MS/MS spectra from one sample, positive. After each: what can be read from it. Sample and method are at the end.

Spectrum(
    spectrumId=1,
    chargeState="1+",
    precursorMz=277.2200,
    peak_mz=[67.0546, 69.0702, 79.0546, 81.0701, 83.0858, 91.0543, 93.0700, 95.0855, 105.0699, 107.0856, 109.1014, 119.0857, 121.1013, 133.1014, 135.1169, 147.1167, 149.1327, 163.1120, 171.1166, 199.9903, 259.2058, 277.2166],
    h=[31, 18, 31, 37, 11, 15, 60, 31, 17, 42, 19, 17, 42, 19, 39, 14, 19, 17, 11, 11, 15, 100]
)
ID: By mass alone: 69.0702 C5H9+, 67.0546 C5H7+. Ranked ion formulas (unconfirmed): C15H33O2S+, score 0.20. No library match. Eluted at 231 s.

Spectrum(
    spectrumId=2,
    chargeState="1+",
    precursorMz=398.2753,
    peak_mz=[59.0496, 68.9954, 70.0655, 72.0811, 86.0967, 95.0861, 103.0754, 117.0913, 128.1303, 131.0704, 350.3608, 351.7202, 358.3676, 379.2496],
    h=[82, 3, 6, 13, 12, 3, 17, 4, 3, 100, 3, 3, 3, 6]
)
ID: Likely formula C18H36O8 ([M+NH4]+, ion C18H40NO8+). Class: Organooxygen compounds. This scan alone may not settle the call. Eluted at 232 s.
Fragment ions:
  59.0496: C3H7O+
  103.0754: C5H11O2+
  117.0913: C6H13O2+
  131.0704: C6H11O3+
Candidates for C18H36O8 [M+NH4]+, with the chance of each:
  CC(O)COC(C)COC(C)COC(C)COC(C)COC(C)C(=O)O (in silico) 16%
  CC(O)COC(C)COC(C)COC(C)C(=O)OC(C)COC(C)CO 3%
  none of these 81%

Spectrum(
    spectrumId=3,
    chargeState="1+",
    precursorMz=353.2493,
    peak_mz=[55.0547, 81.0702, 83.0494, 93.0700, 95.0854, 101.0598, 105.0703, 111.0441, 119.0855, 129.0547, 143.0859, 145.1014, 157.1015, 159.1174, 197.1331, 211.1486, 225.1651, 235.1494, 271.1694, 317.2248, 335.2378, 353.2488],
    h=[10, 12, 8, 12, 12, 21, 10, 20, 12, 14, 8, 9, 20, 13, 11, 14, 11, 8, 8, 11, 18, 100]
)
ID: Ion formula probably C24H33O2+. Eluted at 234 s.
Fragment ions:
  55.0547: C4H7+
  81.0702: C6H9+
  83.0494: C5H7O+
  93.0700: C7H9+
  95.0854: C7H11+
  101.0598: C5H9O2+
  105.0703: C8H9+
  111.0441: C6H7O2+
  119.0855: C9H11+
  143.0859: C11H11+
  145.1014: C11H13+
  157.1015: C12H13+
  159.1174: C12H15+
  197.1331: C15H17+
  211.1486: C16H19+
  225.1651: C17H21+
  235.1494: C18H19+
  271.1694: C18H23O2+
  335.2378: C24H31O+
  353.2488: C24H33O2+ precursor

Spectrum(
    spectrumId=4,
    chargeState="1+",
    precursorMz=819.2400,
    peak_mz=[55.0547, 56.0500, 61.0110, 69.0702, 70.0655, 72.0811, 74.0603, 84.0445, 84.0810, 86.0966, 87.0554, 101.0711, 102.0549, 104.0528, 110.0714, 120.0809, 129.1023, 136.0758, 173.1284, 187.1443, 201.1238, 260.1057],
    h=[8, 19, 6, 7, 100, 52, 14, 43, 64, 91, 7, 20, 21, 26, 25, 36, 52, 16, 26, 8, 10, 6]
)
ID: By mass alone: 120.0809 C8H10N+, 110.0714 C5H8N3+, 102.0549 C4H8NO2+, 101.0711 C4H9N2O+, 87.0554 C3H7N2O+, 86.0966 C5H12N+, 84.0810 C5H10N+, 84.0445 C4H6NO+, 74.0603 C3H8NO+, 72.0811 C4H10N+, 70.0655 C4H8N+, 69.0702 C5H9+, 56.0500 C3H6N+, 55.0547 C4H7+. Often a marker: 120.0809 (phenylalanine immonium), 110.0714 (histidine immonium), 86.0966 (leucine or isoleucine immonium); isomers are possible. No formula scored well. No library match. Eluted at 235 s.

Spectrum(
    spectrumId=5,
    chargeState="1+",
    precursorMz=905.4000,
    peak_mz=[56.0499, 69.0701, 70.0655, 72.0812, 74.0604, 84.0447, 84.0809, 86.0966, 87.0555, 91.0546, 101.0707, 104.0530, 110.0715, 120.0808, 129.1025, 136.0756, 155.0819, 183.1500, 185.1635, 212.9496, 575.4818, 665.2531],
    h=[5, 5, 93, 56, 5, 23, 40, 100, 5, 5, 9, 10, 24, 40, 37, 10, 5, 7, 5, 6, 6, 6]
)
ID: Ion formula probably C47H58N6NaO11+. Another ion of the same compound would help confirm this. Eluted at 236 s.
Fragment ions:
  56.0499: C3H6N+
  69.0701: C5H9+
  70.0655: C4H8N+
  72.0812: C4H10N+
  74.0604: C3H8NO+
  84.0447: C4H6NO+
  84.0809: C5H10N+
  86.0966: C5H12N+
  87.0555: C3H7N2O+
  91.0546: C7H7+
  101.0707: C4H9N2O+
  110.0715: C5H8N3+
  120.0808: C8H10N+
  129.1025: C6H13N2O+
  136.0756: C8H10NO+
  155.0819: C7H11N2O2+
  183.1500: C10H19N2O+
  212.9496: CH2NaO11+

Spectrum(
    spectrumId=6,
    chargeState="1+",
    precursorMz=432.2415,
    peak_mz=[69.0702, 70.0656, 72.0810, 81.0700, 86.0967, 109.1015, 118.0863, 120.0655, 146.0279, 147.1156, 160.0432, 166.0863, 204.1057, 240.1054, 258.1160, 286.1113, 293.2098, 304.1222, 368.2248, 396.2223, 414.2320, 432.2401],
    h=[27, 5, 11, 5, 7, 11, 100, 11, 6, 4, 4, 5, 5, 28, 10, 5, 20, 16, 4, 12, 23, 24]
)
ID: Ion formula probably C21H38NO6S+. This scan alone may not settle the call. Eluted at 238 s.
Fragment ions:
  69.0702: C5H9+
  70.0656: C4H8N+
  72.0810: C4H10N+
  81.0700: C6H9+
  86.0967: C5H12N+
  109.1015: C8H13+
  118.0863: C5H12NO2+
  120.0655: C4H10NO3+
  146.0279: C5H8NO2S+
  160.0432: C6H10NO2S+
  166.0863: C9H12NO2+
  204.1057: C9H18NO2S+
  240.1054: C12H18NO2S+
  258.1160: C12H20NO3S+
  286.1113: C13H20NO4S+
  293.2098: C18H29O3+
  304.1222: C13H22NO5S+
  368.2248: C20H34NO3S+
  396.2223: C21H34NO4S+
  414.2320: C21H36NO5S+
  432.2401: C21H38NO6S+ precursor

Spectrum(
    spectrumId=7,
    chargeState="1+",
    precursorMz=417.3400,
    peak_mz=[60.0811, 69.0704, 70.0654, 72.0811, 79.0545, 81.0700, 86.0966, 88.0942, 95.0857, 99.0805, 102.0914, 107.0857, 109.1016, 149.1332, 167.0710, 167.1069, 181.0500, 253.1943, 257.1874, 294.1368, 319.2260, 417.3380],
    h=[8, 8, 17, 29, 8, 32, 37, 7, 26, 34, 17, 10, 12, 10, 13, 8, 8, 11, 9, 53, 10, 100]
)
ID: By mass alone: 149.1332 C11H17+, 109.1016 C8H13+, 107.0857 C8H11+, 95.0857 C7H11+, 86.0966 C5H12N+, 81.0700 C6H9+, 79.0545 C6H7+, 72.0811 C4H10N+, 70.0654 C4H8N+, 69.0704 C5H9+, 60.0811 C3H10N+. Often a marker: 86.0966 (leucine or isoleucine immonium), 70.0654 (proline immonium); isomers are possible. No formula scored well. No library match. Eluted at 238 s.

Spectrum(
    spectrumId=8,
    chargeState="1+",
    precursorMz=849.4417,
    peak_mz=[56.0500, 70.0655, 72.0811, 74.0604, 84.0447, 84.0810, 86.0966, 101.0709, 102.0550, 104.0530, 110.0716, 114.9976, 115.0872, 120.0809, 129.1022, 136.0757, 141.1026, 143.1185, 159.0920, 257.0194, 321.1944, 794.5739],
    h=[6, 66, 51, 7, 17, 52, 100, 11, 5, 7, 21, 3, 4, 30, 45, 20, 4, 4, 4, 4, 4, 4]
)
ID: By mass alone: 120.0809 C8H10N+, 101.0709 C4H9N2O+, 86.0966 C5H12N+, 84.0810 C5H10N+, 84.0447 C4H6NO+, 74.0604 C3H8NO+, 72.0811 C4H10N+, 70.0655 C4H8N+, 56.0500 C3H6N+. Often a marker: 120.0809 (phenylalanine immonium), 86.0966 (leucine or isoleucine immonium), 84.0810 (lysine or pipecolate immonium); isomers are possible. No formula scored well. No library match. Eluted at 238 s.

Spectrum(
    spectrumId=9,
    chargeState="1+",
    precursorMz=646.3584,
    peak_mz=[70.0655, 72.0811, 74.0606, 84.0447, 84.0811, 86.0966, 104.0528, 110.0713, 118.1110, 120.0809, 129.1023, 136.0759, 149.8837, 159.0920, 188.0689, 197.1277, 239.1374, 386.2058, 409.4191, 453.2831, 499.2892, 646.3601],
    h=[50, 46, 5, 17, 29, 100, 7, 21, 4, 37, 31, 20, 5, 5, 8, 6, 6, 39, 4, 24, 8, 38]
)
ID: Likely formula C34H49N5O6 ([M+Na]+, ion C34H49N5NaO6+). Class: Carboxylic acids and derivatives. Another ion of the same compound would help confirm this. Eluted at 239 s.
Fragment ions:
  70.0655: C4H8N+
  72.0811: C4H10N+
  74.0606: C3H8NO+
  84.0447: C4H6NO+
  84.0811: C5H10N+
  86.0966: C5H12N+
  110.0713: C5H8N3+
  120.0809: C8H10N+
  129.1023: C6H13N2O+
  136.0759: C8H10NO+
  159.0920: C10H11N2+
  188.0689: C9H11NNaO2+
  197.1277: C10H17N2O2+
  239.1374: C10H20N2NaO3+
  453.2831: C24H38N4NaO3+
  499.2892: C25H40N4NaO5+
  646.3601: C34H49N5NaO6+ precursor

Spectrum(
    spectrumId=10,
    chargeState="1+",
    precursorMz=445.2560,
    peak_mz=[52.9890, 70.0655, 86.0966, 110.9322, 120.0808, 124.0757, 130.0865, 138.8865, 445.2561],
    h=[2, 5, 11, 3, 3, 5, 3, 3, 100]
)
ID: By mass alone: 130.0865 C6H12NO2+, 120.0808 C8H10N+, 86.0966 C5H12N+, 70.0655 C4H8N+. Often a marker: 120.0808 (phenylalanine immonium), 86.0966 (leucine or isoleucine immonium), 70.0655 (proline immonium); isomers are possible. No formula scored well. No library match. Eluted at 240 s.

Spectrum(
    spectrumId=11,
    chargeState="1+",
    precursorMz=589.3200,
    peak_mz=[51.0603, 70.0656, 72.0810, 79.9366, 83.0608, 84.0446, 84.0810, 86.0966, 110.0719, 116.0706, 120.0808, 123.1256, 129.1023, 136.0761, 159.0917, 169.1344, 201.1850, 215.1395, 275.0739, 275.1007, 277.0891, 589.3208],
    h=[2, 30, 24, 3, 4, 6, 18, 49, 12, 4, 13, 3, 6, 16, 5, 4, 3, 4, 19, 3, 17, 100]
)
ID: By mass alone: 169.1344 C9H17N2O+, 159.0917 C10H11N2+, 136.0761 C8H10NO+, 120.0808 C8H10N+, 116.0706 C5H10NO2+, 86.0966 C5H12N+, 84.0810 C5H10N+, 84.0446 C4H6NO+, 83.0608 C4H7N2+, 72.0810 C4H10N+, 70.0656 C4H8N+. Often a marker: 136.0761 (tyrosine immonium), 120.0808 (phenylalanine immonium), 86.0966 (leucine or isoleucine immonium); isomers are possible. No formula scored well. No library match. Eluted at 240 s.

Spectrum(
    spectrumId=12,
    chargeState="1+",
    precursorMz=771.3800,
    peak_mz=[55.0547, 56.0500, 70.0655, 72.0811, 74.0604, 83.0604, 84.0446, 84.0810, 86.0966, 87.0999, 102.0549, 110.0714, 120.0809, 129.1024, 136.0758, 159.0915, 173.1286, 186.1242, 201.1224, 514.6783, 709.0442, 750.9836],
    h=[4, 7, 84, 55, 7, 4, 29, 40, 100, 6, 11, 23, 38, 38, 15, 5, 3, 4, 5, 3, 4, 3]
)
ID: By mass alone: 159.0915 C10H11N2+, 129.1024 C6H13N2O+, 120.0809 C8H10N+, 102.0549 C4H8NO2+, 86.0966 C5H12N+, 84.0810 C5H10N+, 84.0446 C4H6NO+, 74.0604 C3H8NO+, 72.0811 C4H10N+, 70.0655 C4H8N+, 56.0500 C3H6N+. Often a marker: 120.0809 (phenylalanine immonium), 86.0966 (leucine or isoleucine immonium), 84.0810 (lysine or pipecolate immonium); isomers are possible. No formula scored well. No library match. Eluted at 241 s.

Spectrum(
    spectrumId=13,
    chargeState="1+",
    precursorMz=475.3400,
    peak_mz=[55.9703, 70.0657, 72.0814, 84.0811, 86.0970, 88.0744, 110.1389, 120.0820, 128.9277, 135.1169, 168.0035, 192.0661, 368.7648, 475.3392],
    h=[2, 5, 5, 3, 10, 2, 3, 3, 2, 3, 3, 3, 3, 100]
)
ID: By mass alone: 135.1169 C10H15+, 86.0970 C5H12N+, 84.0811 C5H10N+, 72.0814 C4H10N+, 70.0657 C4H8N+. Often a marker: 86.0970 (leucine or isoleucine immonium), 84.0811 (lysine or pipecolate immonium), 70.0657 (proline immonium); isomers are possible. No formula scored well. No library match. Eluted at 241 s.

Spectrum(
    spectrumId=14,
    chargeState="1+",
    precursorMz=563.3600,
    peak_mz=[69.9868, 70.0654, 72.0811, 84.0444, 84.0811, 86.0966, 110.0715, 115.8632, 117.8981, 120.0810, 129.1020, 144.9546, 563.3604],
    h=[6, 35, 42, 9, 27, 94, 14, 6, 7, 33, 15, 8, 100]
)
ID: By mass alone: 120.0810 C8H10N+, 86.0966 C5H12N+, 84.0811 C5H10N+, 84.0444 C4H6NO+, 72.0811 C4H10N+, 70.0654 C4H8N+. Often a marker: 120.0810 (phenylalanine immonium), 86.0966 (leucine or isoleucine immonium), 84.0811 (lysine or pipecolate immonium); isomers are possible. Ranked ion formulas (unconfirmed): C33H47N4O4+, score 0.09. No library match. Eluted at 241 s.

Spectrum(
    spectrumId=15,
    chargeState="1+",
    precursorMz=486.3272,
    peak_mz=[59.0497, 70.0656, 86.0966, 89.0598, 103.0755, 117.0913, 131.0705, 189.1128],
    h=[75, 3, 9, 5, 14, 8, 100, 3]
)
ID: Ranked ion formulas (unconfirmed): C22H48NO10+, score 0.71. If C22H48NO10+: fragment formulas: 131.0705 C6H11O3+, 117.0913 C6H13O2+, 103.0755 C5H11O2+, 89.0598 C4H9O2+, 59.0497 C3H7O+. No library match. Eluted at 241 s.

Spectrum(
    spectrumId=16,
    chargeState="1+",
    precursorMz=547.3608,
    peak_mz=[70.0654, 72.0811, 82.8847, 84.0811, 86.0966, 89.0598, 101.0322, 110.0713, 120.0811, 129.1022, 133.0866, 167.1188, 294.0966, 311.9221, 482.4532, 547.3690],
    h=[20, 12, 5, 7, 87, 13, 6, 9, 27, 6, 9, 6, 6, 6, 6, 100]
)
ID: By mass alone: 167.1188 C9H15N2O+, 133.0866 C6H13O3+, 120.0811 C8H10N+, 110.0713 C5H8N3+, 89.0598 C4H9O2+, 86.0966 C5H12N+, 84.0811 C5H10N+, 72.0811 C4H10N+, 70.0654 C4H8N+. Often a marker: 120.0811 (phenylalanine immonium), 89.0598 (polyethylene glycol unit), 86.0966 (leucine or isoleucine immonium); isomers are possible. No formula scored well. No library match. Eluted at 242 s.

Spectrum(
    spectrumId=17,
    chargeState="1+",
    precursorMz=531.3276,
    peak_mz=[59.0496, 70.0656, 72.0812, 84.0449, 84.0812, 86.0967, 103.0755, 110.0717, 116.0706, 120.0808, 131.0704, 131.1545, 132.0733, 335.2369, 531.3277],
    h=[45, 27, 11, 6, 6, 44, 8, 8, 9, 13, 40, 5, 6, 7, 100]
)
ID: Ranked ion formulas (unconfirmed): C26H47N2O9+, score 0.55. If C26H47N2O9+: assigned ions: 335.2369 C24H31O+, 131.1545 C7H19N2+, 131.0704 C6H11O3+, 120.0808 C8H10N+, 116.0706 C5H10NO2+, 103.0755 C5H11O2+, 86.0967 C5H12N+, 84.0812 C5H10N+, 84.0449 C4H6NO+, 72.0812 C4H10N+, 70.0656 C4H8N+, 59.0496 C3H7O+. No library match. Eluted at 243 s.

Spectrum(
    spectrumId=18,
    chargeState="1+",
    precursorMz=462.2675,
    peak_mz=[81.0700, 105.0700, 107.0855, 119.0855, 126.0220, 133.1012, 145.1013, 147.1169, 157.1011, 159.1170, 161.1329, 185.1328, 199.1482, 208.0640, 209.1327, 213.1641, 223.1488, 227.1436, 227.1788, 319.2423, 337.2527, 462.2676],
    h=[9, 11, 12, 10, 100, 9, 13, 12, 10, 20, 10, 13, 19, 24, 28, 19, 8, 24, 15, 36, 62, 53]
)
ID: Ion formula probably C26H40NO4S+. Eluted at 244 s.
Fragment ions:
  81.0700: C6H9+
  105.0700: C8H9+
  107.0855: C8H11+
  119.0855: C9H11+
  126.0220: C2H8NO3S+
  133.1012: C10H13+
  145.1013: C11H13+
  147.1169: C11H15+
  157.1011: C12H13+
  159.1170: C12H15+
  161.1329: C12H17+
  185.1328: C14H17+
  199.1482: C15H19+
  208.0640: C7H14NO4S+
  209.1327: C16H17+
  213.1641: C16H21+
  223.1488: C17H19+
  227.1436: C16H19O+
  227.1788: C17H23+
  319.2423: C24H31+
  337.2527: C24H33O+
  462.2676: C26H40NO4S+ precursor

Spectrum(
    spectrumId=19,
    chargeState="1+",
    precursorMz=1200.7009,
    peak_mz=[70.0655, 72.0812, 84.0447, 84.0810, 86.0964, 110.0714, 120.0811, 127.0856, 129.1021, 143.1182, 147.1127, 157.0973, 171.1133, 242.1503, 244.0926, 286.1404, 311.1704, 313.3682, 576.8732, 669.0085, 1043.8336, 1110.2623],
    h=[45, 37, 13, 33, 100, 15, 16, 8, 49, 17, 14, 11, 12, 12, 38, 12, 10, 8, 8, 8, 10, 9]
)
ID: By mass alone: 147.1127 C6H15N2O2+, 143.1182 C7H15N2O+, 120.0811 C8H10N+, 110.0714 C5H8N3+, 86.0964 C5H12N+, 84.0810 C5H10N+, 84.0447 C4H6NO+, 72.0812 C4H10N+, 70.0655 C4H8N+. Often a marker: 120.0811 (phenylalanine immonium), 86.0964 (leucine or isoleucine immonium), 84.0810 (lysine or pipecolate immonium); isomers are possible. No formula scored well. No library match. Eluted at 244 s.

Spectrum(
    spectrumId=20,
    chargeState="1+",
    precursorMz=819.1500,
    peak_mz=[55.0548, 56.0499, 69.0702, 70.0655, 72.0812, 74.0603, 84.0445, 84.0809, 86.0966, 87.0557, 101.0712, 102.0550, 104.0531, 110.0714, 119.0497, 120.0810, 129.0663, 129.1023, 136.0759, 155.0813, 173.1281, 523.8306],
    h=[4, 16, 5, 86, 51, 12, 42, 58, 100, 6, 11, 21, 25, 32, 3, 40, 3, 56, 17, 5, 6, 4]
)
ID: By mass alone: 136.0759 C8H10NO+, 120.0810 C8H10N+, 102.0550 C4H8NO2+, 101.0712 C4H9N2O+, 87.0557 C3H7N2O+, 86.0966 C5H12N+, 84.0809 C5H10N+, 84.0445 C4H6NO+, 74.0603 C3H8NO+, 72.0812 C4H10N+, 70.0655 C4H8N+, 56.0499 C3H6N+. Often a marker: 136.0759 (tyrosine immonium), 120.0810 (phenylalanine immonium), 86.0966 (leucine or isoleucine immonium); isomers are possible. No formula scored well. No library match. Eluted at 244 s.

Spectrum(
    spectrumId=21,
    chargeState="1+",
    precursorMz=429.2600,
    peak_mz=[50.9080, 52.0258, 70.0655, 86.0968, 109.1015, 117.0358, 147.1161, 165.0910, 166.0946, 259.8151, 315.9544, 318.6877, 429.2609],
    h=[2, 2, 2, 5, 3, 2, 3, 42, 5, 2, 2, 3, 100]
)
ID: By mass alone: 147.1161 C11H15+, 109.1015 C8H13+, 86.0968 C5H12N+, 70.0655 C4H8N+. Ranked ion formulas (unconfirmed): C21H37N2O7+, score 0.34. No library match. Eluted at 246 s.

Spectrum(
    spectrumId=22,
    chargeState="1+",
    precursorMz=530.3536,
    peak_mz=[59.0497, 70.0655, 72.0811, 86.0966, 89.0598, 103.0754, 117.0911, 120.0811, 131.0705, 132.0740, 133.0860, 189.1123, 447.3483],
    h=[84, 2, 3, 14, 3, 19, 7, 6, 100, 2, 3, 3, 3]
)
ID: By mass alone: 131.0705 C6H11O3+, 120.0811 C8H10N+, 86.0966 C5H12N+, 59.0497 C3H7O+. No formula scored well. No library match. Eluted at 246 s.

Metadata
Species: Mus musculus
Acquired on: Q Exactive
Study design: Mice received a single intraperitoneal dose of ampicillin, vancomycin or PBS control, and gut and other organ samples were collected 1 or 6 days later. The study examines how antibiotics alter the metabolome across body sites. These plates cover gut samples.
Material: caecum
Method: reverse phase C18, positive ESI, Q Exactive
Extract: methanol-water (1:1)
Project: ABX 3D Mouse Plates 1-16
